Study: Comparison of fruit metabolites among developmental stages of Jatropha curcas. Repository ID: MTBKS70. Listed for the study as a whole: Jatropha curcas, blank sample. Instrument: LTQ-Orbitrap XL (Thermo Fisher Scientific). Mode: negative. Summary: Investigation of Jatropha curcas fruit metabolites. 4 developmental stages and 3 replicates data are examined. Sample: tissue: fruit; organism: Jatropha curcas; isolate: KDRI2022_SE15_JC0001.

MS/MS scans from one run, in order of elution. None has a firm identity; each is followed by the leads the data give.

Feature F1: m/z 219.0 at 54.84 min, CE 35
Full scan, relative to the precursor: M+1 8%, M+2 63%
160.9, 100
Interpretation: Ion formula probably C8H5Cl2O3-. A better scan would help confirm this.

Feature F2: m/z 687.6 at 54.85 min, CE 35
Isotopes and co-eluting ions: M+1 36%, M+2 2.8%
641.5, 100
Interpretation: Likely inorganic or metal-containing ion. A better scan would help confirm this.

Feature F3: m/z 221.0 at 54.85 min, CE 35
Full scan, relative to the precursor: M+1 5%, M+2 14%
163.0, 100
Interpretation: The ion is C8H5Cl2O3-. What was isolated is the M+2 isotope of that ion.

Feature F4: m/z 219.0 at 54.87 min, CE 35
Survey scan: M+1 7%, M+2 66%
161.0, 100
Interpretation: Ion formula probably C8H5Cl2O3-. A better scan would help confirm this.

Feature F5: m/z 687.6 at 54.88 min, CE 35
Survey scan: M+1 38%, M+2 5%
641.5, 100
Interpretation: Likely inorganic or metal-containing ion. A better scan would help confirm this.

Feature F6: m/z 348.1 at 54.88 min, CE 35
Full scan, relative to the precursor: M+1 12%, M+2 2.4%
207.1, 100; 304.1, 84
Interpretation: [M-H]- of C16H19N3O4S; a weak lead is Ampicillin, CC1(C)SC2C(NC(=O)C(N)c3ccccc3)C(=O)N2C1C(=O)O or something close to it. A better scan would help confirm this.
Structure candidates for C16H19N3O4S [M-H]-, most likely first: 0.56 Ampicillin, CC1(C)SC2C(NC(=O)C(N)c3ccccc3)C(=O)N2C1C(=O)O | 0.03 CC1(C)SC2CN(NC(=O)Cc3ccccc3)C(=O)N2C1C(=O)O | 0.03 CC1(C(=O)O)CSC2C(NC(=O)C(N)c3ccccc3)C(=O)N2C1 | 0.38 not listed

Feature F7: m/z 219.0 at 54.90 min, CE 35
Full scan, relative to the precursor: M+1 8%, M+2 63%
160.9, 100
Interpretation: Ion formula probably C8H5Cl2O3-. A better scan would help confirm this.

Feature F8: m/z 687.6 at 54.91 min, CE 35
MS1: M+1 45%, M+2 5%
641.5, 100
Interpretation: Likely inorganic or metal-containing ion. A better scan would help confirm this.

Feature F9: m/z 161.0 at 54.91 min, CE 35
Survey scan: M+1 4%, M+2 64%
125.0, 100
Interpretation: Ion formula probably C6H3Cl2O-. Possibly formed in the source.

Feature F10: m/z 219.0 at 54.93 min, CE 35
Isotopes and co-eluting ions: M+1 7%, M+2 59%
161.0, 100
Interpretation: The ion is C8H5Cl2O3-. A better scan would help confirm this.

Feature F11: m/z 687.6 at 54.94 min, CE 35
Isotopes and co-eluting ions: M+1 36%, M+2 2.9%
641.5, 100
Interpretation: Likely inorganic or metal-containing ion. A better scan would help confirm this.

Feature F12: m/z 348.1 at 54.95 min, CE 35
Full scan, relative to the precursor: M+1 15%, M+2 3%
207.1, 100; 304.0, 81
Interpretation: Ion formula probably C16H18N3O4S-. A better scan would help confirm this.

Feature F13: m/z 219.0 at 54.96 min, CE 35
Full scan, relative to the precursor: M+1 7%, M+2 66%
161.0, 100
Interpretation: [M-H]- of C8H6Cl2O3; a weak lead is 2,4-Dichlorophenoxyacetic acid, O=C(O)COc1ccc(Cl)cc1Cl or something close to it. Class: Benzene and substituted derivatives.
Structure candidates for C8H6Cl2O3 [M-H]-, most likely first: 0.35 2,4-Dichlorophenoxyacetic acid, O=C(O)COc1ccc(Cl)cc1Cl | 0.65 not listed

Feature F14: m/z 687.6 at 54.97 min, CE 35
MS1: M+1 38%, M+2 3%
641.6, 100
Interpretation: Likely inorganic or metal-containing ion. A better scan would help confirm this.

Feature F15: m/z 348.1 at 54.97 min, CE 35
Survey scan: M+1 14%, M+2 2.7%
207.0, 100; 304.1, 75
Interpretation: [M-H]- of C16H19N3O4S; a weak lead is Ampicillin, CC1(C)SC2C(NC(=O)C(N)c3ccccc3)C(=O)N2C1C(=O)O or something close to it. A better scan would help confirm this.
Structure candidates for C16H19N3O4S [M-H]-, most likely first: 0.56 Ampicillin, CC1(C)SC2C(NC(=O)C(N)c3ccccc3)C(=O)N2C1C(=O)O | 0.03 CC1(C)SC2CN(NC(=O)Cc3ccccc3)C(=O)N2C1C(=O)O | 0.03 CC1(C(=O)O)CSC2C(NC(=O)C(N)c3ccccc3)C(=O)N2C1 | 0.38 not listed

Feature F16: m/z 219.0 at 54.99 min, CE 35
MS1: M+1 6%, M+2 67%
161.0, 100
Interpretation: Ion formula probably C8H5Cl2O3-.

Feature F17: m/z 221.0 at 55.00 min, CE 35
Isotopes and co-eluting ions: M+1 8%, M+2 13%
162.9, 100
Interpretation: The ion is C8H5Cl2O3-. What was isolated is the M+2 isotope of that ion.

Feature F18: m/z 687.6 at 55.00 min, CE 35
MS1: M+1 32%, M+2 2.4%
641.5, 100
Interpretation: Likely inorganic or metal-containing ion. A better scan would help confirm this.

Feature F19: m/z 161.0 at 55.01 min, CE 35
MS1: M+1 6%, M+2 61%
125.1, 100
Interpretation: Ion formula probably C6H3Cl2O-. Possibly formed in the source.

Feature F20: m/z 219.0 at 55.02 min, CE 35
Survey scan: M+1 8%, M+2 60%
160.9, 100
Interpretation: The ion is C8H5Cl2O3-. A better scan would help confirm this.

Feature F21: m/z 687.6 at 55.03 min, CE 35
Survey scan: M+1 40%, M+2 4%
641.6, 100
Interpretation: Likely inorganic or metal-containing ion. A better scan would help confirm this.

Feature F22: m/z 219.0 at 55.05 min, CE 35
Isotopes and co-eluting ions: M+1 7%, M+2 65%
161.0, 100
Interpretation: The ion is C8H5Cl2O3-. A better scan would help confirm this.

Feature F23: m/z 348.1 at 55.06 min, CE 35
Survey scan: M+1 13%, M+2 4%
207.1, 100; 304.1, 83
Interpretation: [M-H]- of C16H19N3O4S; a weak lead is Ampicillin, CC1(C)SC2C(NC(=O)C(N)c3ccccc3)C(=O)N2C1C(=O)O or something close to it.
Structure candidates for C16H19N3O4S [M-H]-, most likely first: 0.60 Ampicillin, CC1(C)SC2C(NC(=O)C(N)c3ccccc3)C(=O)N2C1C(=O)O | 0.03 CC1(C)SC2CN(NC(=O)Cc3ccccc3)C(=O)N2C1C(=O)O | 0.03 CC1(C(=O)O)CSC2C(NC(=O)C(N)c3ccccc3)C(=O)N2C1 | 0.34 not listed

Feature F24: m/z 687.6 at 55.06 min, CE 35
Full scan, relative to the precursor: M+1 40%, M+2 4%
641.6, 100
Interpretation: Likely inorganic or metal-containing ion. A better scan would help confirm this.

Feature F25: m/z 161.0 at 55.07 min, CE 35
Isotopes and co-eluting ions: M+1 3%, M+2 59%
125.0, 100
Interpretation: Ion formula probably C6H3Cl2O-. Possibly formed in the source.

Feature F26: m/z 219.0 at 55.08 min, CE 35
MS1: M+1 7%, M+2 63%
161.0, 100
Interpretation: Ion formula probably C8H5Cl2O3-.

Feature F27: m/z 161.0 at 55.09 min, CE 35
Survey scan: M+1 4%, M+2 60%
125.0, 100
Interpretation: Ion formula probably C6H3Cl2O-. Possibly formed in the source.

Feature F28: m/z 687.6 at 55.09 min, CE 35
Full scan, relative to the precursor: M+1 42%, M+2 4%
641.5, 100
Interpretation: Likely inorganic or metal-containing ion. A better scan would help confirm this.

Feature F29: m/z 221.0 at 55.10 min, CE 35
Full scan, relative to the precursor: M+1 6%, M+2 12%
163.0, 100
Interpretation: The ion is C8H5Cl2O3-. What was isolated is the M+2 isotope of that ion.

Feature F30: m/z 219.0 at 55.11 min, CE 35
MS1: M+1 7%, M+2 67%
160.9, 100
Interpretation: The ion is C8H5Cl2O3-. A better scan would help confirm this.
